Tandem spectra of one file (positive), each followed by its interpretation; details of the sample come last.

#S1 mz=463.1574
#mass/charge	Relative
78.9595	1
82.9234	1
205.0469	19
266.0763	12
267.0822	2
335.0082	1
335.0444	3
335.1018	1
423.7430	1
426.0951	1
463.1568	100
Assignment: [M+Na]+ of C21H28O10; best candidate, uncertain: COc1cc(C(O)C(CO)Oc2c(OC)cc(C(O)C(O)CO)cc2OC)ccc1O. A better scan would help confirm this. It comes off at 3.5 min.
Structure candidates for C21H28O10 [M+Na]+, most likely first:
COc1cc(C(O)C(CO)Oc2c(OC)cc(C(O)C(O)CO)cc2OC)ccc1O, p=0.58
not listed, p=0.42
Assigned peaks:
205.0469 = C9H10NaO4+
266.0763 = C11H15NaO6+•
463.1568 = precursor

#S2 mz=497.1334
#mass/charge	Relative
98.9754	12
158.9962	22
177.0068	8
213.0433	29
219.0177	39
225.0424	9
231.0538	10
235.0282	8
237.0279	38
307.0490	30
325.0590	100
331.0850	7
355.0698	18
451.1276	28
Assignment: Neutral losses: CH2O2 to 451.1276. Candidate ion formulas, none certain: C20H25N4O9S+, score 0.12. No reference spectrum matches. It comes off at 3.6 min.

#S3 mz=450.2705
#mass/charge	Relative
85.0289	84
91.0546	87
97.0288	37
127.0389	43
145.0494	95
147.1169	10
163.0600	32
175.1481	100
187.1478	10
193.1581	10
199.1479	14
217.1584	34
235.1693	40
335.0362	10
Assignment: Likely formula C21H36O9 ([M+NH4]+, ion C21H40NO9+). It comes off at 3.6 min.
Assigned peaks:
85.0289 = C4H5O2+
91.0546 = C7H7+
97.0288 = C5H5O2+
127.0389 = C6H7O3+
145.0494 = C6H9O4+
147.1169 = C11H15+
163.0600 = C6H11O5+
175.1481 = C13H19+
187.1478 = C14H19+
193.1581 = C13H21O+
199.1479 = C15H19+
217.1584 = C15H21O+
235.1693 = C15H23O2+

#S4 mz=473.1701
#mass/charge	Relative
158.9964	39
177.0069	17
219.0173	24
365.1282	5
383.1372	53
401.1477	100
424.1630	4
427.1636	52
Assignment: Neutral losses: CH2O2 to 427.1636. Candidate ion formulas, none certain: C18H35O10P2+, score 0.37. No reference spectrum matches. It comes off at 3.7 min.

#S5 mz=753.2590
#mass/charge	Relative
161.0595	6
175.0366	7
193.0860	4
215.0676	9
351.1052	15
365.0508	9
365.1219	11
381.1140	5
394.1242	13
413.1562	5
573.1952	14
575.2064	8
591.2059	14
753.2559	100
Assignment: Tentative composition C33H46NaO18+. A better scan would help confirm this. It comes off at 3.7 min.
Assigned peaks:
161.0595 = C10H9O2+
175.0366 = C8H8NaO3+
193.0860 = C11H13O3+
215.0676 = C11H12NaO3+
351.1052 = C15H20NaO8+
365.0508 = C16H13O10+
413.1562 = C21H26NaO7+
573.1952 = C27H34NaO12+ loss of C6H12O6
591.2059 = C27H36NaO13+ loss of C6H10O5
753.2559 = precursor

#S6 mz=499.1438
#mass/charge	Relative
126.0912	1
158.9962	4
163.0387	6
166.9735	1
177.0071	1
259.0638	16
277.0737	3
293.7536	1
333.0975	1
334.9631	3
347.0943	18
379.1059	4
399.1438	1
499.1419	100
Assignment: Tentative composition C20H28NaO13+. A better scan would help confirm this. It comes off at 3.7 min.

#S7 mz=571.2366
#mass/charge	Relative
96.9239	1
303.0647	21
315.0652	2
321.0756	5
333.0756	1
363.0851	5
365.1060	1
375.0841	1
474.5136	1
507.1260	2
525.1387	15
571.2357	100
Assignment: Composition C25H40NaO13+; not identified further. A better scan would help confirm this. It comes off at 3.8 min.

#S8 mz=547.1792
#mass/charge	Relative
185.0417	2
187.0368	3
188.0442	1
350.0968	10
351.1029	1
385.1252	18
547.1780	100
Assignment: [M+Na]+ of C25H32O12; a weak lead is COc1cc(C(O)C(CO)Oc2ccc(C=CCO)cc2OC2OC(CO)C(O)C(O)C2O)ccc1O or something close to it. It comes off at 3.8 min.
Structure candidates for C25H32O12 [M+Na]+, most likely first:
COc1cc(C(O)C(CO)Oc2ccc(C=CCO)cc2OC2OC(CO)C(O)C(O)C2O)ccc1O, p=0.16
COc1cc(C(O)C(O)COc2ccc(C=COC3OC(CO)C(O)C(O)C3O)cc2OC)ccc1O, p=0.09
not listed, p=0.75
Assigned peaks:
185.0417 = C6H10NaO5+
187.0368 = C9H8NaO3+
350.0968 = C15H19NaO8+•
385.1252 = C19H22NaO7+ loss of C6H10O5
547.1780 = precursor

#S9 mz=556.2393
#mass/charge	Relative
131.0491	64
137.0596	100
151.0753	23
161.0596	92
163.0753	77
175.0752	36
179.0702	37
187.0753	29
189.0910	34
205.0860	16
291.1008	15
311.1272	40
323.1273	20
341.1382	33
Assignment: [M+NH4]+ of C26H34O12; a weak lead is COc1cc(C(OC2OC(CO)C(O)C(O)C2O)C(CO)Oc2ccc(C=CCO)cc2OC)ccc1O or something close to it. It comes off at 3.8 min.
Structure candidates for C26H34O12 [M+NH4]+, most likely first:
Citrusin A, COc1cc(C=CCO)ccc1OC(CO)C(O)c1ccc(OC2OC(CO)C(O)C(O)C2O)c(OC)c1, p=0.30
COc1ccc(C(OC2OC(CO)C(O)C(O)C2O)C(CO)Oc2ccc(C=CCO)cc2OC)cc1O, p=0.13
COc1cc(C(OC2OC(CO)C(O)C(O)C2O)C(CO)Oc2ccc(C=CCO)cc2OC)ccc1O, p=0.11
COc1cc(C(O)C(CO)Oc2ccc(C=CCOC3OC(CO)C(O)C(O)C3O)cc2OC)ccc1O, p=0.07
COc1cc(C(O)C(COC2OC(CO)C(O)C(O)C2O)Oc2ccc(C=CCO)cc2OC)ccc1O, p=0.07
not listed, p=0.32
Assigned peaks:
131.0491 = C9H7O+
137.0596 = C8H9O2+
151.0753 = C9H11O2+
161.0596 = C10H9O2+
163.0753 = C10H11O2+
175.0752 = C11H11O2+
179.0702 = C10H11O3+
187.0753 = C12H11O2+
189.0910 = C12H13O2+
205.0860 = C12H13O3+
291.1008 = C19H15O3+

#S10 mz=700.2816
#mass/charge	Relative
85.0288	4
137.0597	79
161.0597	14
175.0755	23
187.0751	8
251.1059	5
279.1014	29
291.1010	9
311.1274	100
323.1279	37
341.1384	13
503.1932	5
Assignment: [M+NH4]+ of C32H42O16; a weak lead is COc1cc(C2Oc3c(OC)cc(C=CCOC4OC(CO)C(O)C(O)C4O)cc3C2CO)ccc1OC1OC(CO)C(O)C(O)C1O or something close to it. Class: 2-arylbenzofuran flavonoids. It comes off at 3.9 min.
Assigned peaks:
85.0288 = C4H5O2+
137.0597 = C8H9O2+
161.0597 = C10H9O2+
175.0755 = C11H11O2+
187.0751 = C12H11O2+
251.1059 = C17H15O2+
279.1014 = C18H15O3+
291.1010 = C19H15O3+
311.1274 = C19H19O4+
323.1279 = C20H19O4+
341.1384 = C20H21O5+
503.1932 = C26H31O10+ loss of C6H15NO6

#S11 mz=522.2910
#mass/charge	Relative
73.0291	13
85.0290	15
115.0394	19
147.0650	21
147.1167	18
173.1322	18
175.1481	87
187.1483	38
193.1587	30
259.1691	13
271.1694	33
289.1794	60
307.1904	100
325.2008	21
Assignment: Likely formula C24H40O11 ([M+NH4]+, ion C24H44NO11+). It comes off at 3.9 min.
Assigned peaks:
73.0291 = C3H5O2+
85.0290 = C4H5O2+
115.0394 = C5H7O3+
147.0650 = C6H11O4+
147.1167 = C11H15+
173.1322 = C13H17+
175.1481 = C13H19+
187.1483 = C14H19+
193.1587 = C13H21O+
259.1691 = C17H23O2+
271.1694 = C18H23O2+
325.2008 = C18H29O5+ loss of C6H15NO6

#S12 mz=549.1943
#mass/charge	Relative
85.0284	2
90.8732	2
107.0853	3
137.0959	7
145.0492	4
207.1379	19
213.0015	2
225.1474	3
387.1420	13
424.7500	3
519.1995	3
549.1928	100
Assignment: Tentative composition C25H34NaO12+. It comes off at 3.9 min.
Assigned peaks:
85.0284 = C4H5O2+
107.0853 = C8H11+
137.0959 = C9H13O+
145.0492 = C6H9O4+
207.1379 = C13H19O2+
213.0015 = C6H6NaO7+
225.1474 = C13H21O3+
387.1420 = C19H24NaO7+ loss of C6H10O5
549.1928 = precursor

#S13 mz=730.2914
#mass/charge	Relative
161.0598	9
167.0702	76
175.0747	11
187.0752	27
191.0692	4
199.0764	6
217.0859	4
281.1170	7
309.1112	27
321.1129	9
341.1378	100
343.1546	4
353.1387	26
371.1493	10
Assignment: [M+NH4]+ of C33H44O17; a weak lead is COc1cc(C2Oc3c(OC)cc(C=CCOC4OC(CO)C(O)C(O)C4O)cc3C2CO)cc(OC)c1OC1OC(CO)C(O)C(O)C1O or something close to it. Class: 2-arylbenzofuran flavonoids. It comes off at 4.0 min.
Structure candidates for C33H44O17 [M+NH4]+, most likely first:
COc1cc(C2Oc3c(OC)cc(C=CCOC4OC(CO)C(O)C(O)C4O)cc3C2CO)cc(OC)c1OC1OC(CO)C(O)C(O)C1O, p=0.24
not listed, p=0.76
Assigned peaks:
161.0598 = C10H9O2+
167.0702 = C9H11O3+
175.0747 = C11H11O2+
187.0752 = C12H11O2+
191.0692 = C11H11O3+
199.0764 = C13H11O2+
217.0859 = C13H13O3+
281.1170 = C18H17O3+
309.1112 = C19H17O4+
321.1129 = C20H17O4+
341.1378 = C20H21O5+
343.1546 = C20H23O5+
353.1387 = C21H21O5+
371.1493 = C21H23O6+

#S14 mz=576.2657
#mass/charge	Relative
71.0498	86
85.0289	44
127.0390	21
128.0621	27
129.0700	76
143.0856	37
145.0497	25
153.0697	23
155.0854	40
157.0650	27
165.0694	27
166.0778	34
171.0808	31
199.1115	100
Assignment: [M+NH4]+ of C26H38O13; a weak lead is OCCCCC(C=CC#CC#CC=CCOC1OC(CO)C(O)C(O)C1O)OC1OC(CO)C(O)C(O)C1O or something close to it. Class: Fatty Acyls. It comes off at 4.0 min.
Structure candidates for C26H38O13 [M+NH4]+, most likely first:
OCC=CC#CC#CC=CC(CCCCO)OC1OC(CO)C(O)C(O)C1OC1OC(CO)C(O)C(O)C1O, p=0.10
CC=CC#CC#CC(O)C(C=CCCCO)OC1OC(COC2OC(CO)C(O)C(O)C2O)C(O)C(O)C1O, p=0.07
OCCCCC(C=CC#CC#CC=CCOC1OC(CO)C(O)C(O)C1O)OC1OC(CO)C(O)C(O)C1O, p=0.04
not listed, p=0.79
Assigned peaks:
71.0498 = C4H7O+
85.0289 = C4H5O2+
127.0390 = C6H7O3+
128.0621 = C10H8+•
129.0700 = C10H9+
143.0856 = C11H11+
145.0497 = C6H9O4+
153.0697 = C12H9+
155.0854 = C12H11+
157.0650 = C11H9O+
165.0694 = C13H9+
166.0778 = C13H10+•
171.0808 = C12H11O+
199.1115 = C14H15O+

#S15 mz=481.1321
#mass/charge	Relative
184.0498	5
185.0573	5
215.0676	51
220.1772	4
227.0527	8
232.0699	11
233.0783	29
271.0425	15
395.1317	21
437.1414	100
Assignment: Neutral losses: CO2 to 437.1414, C3H2O3 to 395.1317. No formula scored well. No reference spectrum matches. It comes off at 4.0 min.

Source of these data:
Species: Platycodon grandiflorus
Mass spectrometer: Orbitrap Fusion
Sample: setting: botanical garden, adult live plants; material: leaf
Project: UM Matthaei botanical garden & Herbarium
